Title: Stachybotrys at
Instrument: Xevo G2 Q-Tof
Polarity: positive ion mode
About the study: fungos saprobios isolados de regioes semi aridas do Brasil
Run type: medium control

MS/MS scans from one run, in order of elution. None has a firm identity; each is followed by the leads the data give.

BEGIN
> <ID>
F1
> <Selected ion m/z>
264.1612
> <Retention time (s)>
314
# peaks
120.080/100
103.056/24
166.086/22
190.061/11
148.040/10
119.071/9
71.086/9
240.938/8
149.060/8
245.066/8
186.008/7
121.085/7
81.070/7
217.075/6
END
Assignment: [M+H]+ of C15H21NO3; a weak lead is Phe-C6:0, CCCCCC(=O)NC(Cc1ccccc1)C(=O)O or something close to it. Confidence 0.58.
Possible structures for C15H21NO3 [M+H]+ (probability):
  Phe-C6:0, CCCCCC(=O)NC(Cc1ccccc1)C(=O)O: 0.43
  2-(4-methylpentanoylamino)-3-phenylpropanoic acid, CC(C)CCC(=O)NC(Cc1ccccc1)C(=O)O: 0.19
  none of these: 0.38

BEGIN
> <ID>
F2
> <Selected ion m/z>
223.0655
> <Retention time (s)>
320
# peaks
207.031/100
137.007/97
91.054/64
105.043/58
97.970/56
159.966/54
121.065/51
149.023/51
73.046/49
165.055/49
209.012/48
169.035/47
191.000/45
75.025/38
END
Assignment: Unknown.

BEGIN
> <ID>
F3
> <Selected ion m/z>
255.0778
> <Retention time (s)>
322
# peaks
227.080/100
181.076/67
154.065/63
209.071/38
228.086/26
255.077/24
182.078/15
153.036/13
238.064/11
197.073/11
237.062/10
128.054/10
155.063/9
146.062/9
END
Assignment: Losses from the precursor: CO to 227.080, C2H2O3 to 181.076. C14H11N2O3+; most likely C14H10N2O3 as [M+H]+. No structure assigned. Confidence 0.82.

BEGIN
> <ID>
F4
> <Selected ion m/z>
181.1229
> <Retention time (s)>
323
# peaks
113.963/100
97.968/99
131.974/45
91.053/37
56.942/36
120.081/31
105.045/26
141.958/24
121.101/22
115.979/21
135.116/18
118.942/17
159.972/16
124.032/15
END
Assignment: Losses from the precursor: CH2O2 to 135.116, C2H4O2 to 121.101. Low-mass fragments fit 135.116 C10H15+, 121.101 C9H13+, 120.081 C8H10N+. Often a marker: 120.081 (phenylalanine immonium); isomers are possible.

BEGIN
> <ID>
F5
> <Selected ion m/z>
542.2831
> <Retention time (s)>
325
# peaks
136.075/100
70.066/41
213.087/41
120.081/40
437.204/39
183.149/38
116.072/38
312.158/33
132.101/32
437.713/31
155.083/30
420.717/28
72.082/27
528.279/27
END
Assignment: Low-mass fragments fit 120.081 C8H10N+, 72.082 C4H10N+, 70.066 C4H8N+. Often a marker: 120.081 (phenylalanine immonium), 70.066 (proline immonium); isomers are possible.

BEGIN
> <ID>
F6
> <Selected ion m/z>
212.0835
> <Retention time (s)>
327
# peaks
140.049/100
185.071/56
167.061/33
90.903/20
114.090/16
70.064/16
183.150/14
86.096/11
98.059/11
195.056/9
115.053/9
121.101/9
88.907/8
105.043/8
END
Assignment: Losses from the precursor: HCN to 185.071, CH3NO to 167.061. C12H10N3O+; most likely C12H9N3O as [M+H]+. No structure assigned. Confidence 0.90.

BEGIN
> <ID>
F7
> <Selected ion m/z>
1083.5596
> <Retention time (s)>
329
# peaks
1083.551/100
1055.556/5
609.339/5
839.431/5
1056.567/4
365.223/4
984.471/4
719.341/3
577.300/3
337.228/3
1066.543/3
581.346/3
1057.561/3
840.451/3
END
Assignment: Losses from the precursor: CO to 1055.556.

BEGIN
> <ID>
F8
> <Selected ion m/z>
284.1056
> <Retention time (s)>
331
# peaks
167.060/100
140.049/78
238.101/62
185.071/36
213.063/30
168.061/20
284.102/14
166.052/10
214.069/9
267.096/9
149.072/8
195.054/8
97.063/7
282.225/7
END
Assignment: [M+H]+ of C15H13N3O3; best candidate, uncertain: 2-(9H-pyrido[3,4-b]indole-3-carbonylamino)propanoic acid, CC(NC(=O)c1cc2c(cn1)[nH]c1ccccc12)C(=O)O. Confidence 0.58.
Possible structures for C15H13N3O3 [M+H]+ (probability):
  2-(9H-pyrido[3,4-b]indole-3-carbonylamino)propanoic acid, CC(NC(=O)c1cc2c(cn1)[nH]c1ccccc12)C(=O)O: 0.58
  CC(NC(=O)c1nccc2c1[nH]c1ccccc12)C(=O)O (in silico): 0.05
  none of these: 0.37

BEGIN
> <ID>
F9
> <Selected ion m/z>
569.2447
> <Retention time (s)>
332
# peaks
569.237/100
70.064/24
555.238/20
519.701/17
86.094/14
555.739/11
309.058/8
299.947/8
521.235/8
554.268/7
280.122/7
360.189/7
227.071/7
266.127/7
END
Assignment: Losses from the precursor: CH4S to 521.235. Low-mass fragments fit 70.064 C4H8N+. Often a marker: 70.064 (proline immonium); isomers are possible.

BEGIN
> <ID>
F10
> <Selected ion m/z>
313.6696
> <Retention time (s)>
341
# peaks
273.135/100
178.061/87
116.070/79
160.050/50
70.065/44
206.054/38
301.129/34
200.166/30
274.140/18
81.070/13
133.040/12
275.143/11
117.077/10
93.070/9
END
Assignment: Low-mass fragments fit 93.070 C7H9+, 81.070 C6H9+, 70.065 C4H8N+. Often a marker: 70.065 (proline immonium); isomers are possible.

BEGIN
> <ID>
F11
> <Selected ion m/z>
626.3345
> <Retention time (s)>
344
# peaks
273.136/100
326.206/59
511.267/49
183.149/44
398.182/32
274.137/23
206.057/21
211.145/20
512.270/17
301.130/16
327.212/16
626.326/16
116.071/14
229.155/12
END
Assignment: C31H44N7O7+; most likely C31H43N7O7 as [M+H]+. No structure assigned. Confidence 0.73.

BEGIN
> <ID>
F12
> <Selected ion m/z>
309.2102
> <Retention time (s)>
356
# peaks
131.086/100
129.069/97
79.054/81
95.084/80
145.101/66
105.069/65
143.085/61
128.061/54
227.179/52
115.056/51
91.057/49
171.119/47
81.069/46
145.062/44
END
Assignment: Tentative composition C18H29O4+. Confidence 0.63.

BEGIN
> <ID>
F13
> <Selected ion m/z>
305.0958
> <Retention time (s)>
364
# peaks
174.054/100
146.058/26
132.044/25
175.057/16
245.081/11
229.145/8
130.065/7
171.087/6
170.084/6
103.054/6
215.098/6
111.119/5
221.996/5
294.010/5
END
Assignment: Low-mass fragments fit 171.087 C6H11N4O2+, 130.065 C9H8N+, 103.054 C8H7+.

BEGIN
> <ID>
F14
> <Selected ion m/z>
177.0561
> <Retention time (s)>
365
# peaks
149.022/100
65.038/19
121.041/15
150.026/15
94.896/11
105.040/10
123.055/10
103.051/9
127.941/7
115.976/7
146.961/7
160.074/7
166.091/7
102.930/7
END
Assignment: Losses from the precursor: C2H4 to 149.022. C10H9O3+; most likely C10H8O3 as [M+H]+. No structure assigned.

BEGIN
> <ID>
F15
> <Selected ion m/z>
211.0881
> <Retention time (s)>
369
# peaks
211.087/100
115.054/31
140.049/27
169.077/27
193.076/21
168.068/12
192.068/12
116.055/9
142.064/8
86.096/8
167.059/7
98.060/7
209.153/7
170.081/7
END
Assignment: Losses from the precursor: H2O to 193.076, C2H2O to 169.077. [M+H]+ of C13H10N2O; a weak lead is 1-acetyl beta carboline, CC(=O)c1nccc2c1[nH]c1ccccc12 or something close to it. Confidence 0.55.
Possible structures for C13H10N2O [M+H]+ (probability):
  1-acetyl beta carboline, CC(=O)c1nccc2c1[nH]c1ccccc12: 0.45
  1-(1H-perimidin-2-yl)ethanone, CC(=O)C1=Nc2cccc3cccc(c23)N1: 0.06
  1-(9H-pyrido[3,4-b]indol-4-yl)ethanone, CC(=O)c1cncc2[nH]c3ccccc3c12: 0.03
  none of these: 0.46

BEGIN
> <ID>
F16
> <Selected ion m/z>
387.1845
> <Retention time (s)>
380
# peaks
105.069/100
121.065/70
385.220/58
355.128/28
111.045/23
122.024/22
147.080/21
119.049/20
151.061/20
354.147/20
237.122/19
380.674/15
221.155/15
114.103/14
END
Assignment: C22H27O6+; most likely C22H26O6 as [M+H]+. No structure assigned.

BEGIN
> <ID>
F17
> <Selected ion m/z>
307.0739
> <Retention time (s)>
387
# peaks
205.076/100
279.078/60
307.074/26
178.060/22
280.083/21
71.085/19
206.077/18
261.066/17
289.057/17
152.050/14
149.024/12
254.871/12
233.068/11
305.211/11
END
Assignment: Losses from the precursor: CH2O2 to 261.066. C17H11N2O4+; most likely C17H10N2O4 as [M+H]+. No structure assigned. Confidence 0.81.
Possible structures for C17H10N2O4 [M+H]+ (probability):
  2,3-bis(furan-2-yl)quinoxaline-6-carboxylic acid, O=C(O)c1ccc2nc(-c3ccco3)c(-c3ccco3)nc2c1: 0.38
  O=C(O)c1nn(-c2ccc3ccccc3c2)c2occc2c1=O: 0.06
  O=C(O)c1cccn2cc(-c3cc4ccccc4oc3=O)nc12 (in silico): 0.03
  none of these: 0.53

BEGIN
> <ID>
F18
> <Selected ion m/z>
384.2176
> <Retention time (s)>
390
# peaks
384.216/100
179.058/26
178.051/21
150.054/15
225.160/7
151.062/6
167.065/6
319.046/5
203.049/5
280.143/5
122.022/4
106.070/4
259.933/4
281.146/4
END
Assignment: C23H30NO4+; most likely C23H29NO4 as [M+H]+. No structure assigned. A better scan would help confirm this. Confidence 0.74.
Possible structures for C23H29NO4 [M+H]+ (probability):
  CC1CCC2C(C)(C)C(=O)CCC23Oc2c(cc(O)c4c2CNC4=O)CC13C: 0.06
  Chartarlactam E, CC1CCC2C(C)(C)C(=O)CCC2(C)C12Cc1c(O)cc3c(c1O2)CNC3=O: 0.05
  CC1CCC2C(C)(C)C3OC3CC23Oc2c(c(O)cc4c2CNC4=O)CC13C: 0.03
  none of these: 0.86

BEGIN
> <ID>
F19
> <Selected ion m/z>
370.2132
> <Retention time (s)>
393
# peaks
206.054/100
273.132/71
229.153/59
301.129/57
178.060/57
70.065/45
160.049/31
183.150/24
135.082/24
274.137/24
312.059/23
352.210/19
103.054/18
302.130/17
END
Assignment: Low-mass fragments fit 103.054 C8H7+, 70.065 C4H8N+. Often a marker: 70.065 (proline immonium); isomers are possible.

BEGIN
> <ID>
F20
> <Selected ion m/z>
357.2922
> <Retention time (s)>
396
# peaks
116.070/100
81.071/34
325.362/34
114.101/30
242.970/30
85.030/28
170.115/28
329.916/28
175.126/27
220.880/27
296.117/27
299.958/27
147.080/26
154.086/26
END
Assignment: Low-mass fragments fit 116.070 C5H10NO2+, 81.071 C6H9+.

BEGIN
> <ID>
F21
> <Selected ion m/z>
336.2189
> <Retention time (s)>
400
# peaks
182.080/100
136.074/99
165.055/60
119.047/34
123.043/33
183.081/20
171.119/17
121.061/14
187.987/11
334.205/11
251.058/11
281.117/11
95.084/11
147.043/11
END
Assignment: Ion formula C19H30NO4+; adduct and structure open. A better scan would help confirm this.

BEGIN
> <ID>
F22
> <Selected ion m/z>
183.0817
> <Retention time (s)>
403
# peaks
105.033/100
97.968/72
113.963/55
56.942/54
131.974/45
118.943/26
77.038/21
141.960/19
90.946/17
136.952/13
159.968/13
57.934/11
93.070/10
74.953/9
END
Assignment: Losses from the precursor: C6H6 to 105.033. [M+H]+ of C13H10O; best candidate, uncertain: Benzophenone, O=C(c1ccccc1)c1ccccc1. Much of the strong signal is not assigned to this ion.

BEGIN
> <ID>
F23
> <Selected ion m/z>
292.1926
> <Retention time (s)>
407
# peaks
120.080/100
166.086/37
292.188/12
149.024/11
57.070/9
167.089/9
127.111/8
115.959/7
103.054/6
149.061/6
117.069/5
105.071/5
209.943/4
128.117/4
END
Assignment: Likely Phe-C8:0, CCCCCCCC(=O)NC(Cc1ccccc1)C(=O)O or a close isomer (C17H25NO3, [M+H]+). Confidence 0.75.
Possible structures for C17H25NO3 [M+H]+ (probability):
  Phe-C8:0, CCCCCCCC(=O)NC(Cc1ccccc1)C(=O)O: 0.32
  2-(5,5-dimethylhexanoylamino)-3-phenylpropanoic acid, CC(C)(C)CCCC(=O)NC(Cc1ccccc1)C(=O)O: 0.06
  2-[(3-ethyl-4-methylpentanoyl)amino]-3-phenylpropanoic acid, CCC(CC(=O)NC(Cc1ccccc1)C(=O)O)C(C)C: 0.04
  CC(C)CCCCC(=O)NC(Cc1ccccc1)C(=O)O (in silico): 0.03
  none of these: 0.55

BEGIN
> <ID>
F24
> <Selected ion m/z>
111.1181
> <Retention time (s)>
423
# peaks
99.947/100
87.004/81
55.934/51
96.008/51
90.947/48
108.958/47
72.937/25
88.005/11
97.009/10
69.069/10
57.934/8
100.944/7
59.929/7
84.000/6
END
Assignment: Tentative composition C8H15+. The call may need more than this one scan. Much of the strong signal is not assigned to this ion.

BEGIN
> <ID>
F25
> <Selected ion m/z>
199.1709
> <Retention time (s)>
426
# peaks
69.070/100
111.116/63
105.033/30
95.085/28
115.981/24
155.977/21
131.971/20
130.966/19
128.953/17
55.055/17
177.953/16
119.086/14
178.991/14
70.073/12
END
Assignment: C12H23O2+; most likely C12H22O2 as [M+H]+. No structure assigned. Confidence 0.90.

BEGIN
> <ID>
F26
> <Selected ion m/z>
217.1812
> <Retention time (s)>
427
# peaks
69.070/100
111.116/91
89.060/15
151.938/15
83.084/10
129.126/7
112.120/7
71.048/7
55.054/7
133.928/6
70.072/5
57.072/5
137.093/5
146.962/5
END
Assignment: C12H25O3+; most likely C12H24O3 as [M+H]+. No structure assigned. Confidence 0.89.
Possible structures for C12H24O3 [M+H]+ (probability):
  CC(C)C(=O)OCC(C)(C)C(O)C(C)C: 0.28
  (1-hydroxy-2,2,4-trimethylpentan-3-yl) 2-methylpropanoate, CC(C)C(=O)OC(C(C)C)C(C)(C)CO: 0.07
  3-hydroxy-2,4,4-trimethylpentyl 2-methylpropanoate, CC(C)C(=O)OCC(C)C(O)C(C)(C)C: 0.03
  CC(C)C(=O)OC(C(C)CO)C(C)(C)C: 0.03
  none of these: 0.59

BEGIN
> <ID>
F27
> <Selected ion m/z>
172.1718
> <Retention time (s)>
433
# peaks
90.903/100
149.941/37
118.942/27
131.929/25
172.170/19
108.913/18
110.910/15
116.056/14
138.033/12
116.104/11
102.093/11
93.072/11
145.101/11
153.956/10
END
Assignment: Tentative composition C10H22NO+. The call may need more than this one scan. Much of the strong signal is not assigned to this ion.

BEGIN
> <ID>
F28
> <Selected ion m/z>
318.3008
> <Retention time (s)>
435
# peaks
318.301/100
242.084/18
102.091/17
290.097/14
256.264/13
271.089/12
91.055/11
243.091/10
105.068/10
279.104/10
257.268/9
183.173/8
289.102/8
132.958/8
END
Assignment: Tentative composition C18H40NO3+. A better scan would help confirm this.

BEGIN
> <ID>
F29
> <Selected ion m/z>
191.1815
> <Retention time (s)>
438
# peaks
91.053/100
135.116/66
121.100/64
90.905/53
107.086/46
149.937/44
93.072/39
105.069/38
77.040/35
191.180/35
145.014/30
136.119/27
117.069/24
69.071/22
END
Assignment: Losses from the precursor: C4H8 to 135.116. Ion formula C14H23+; adduct and structure open. Much of the strong signal is not assigned to this ion.
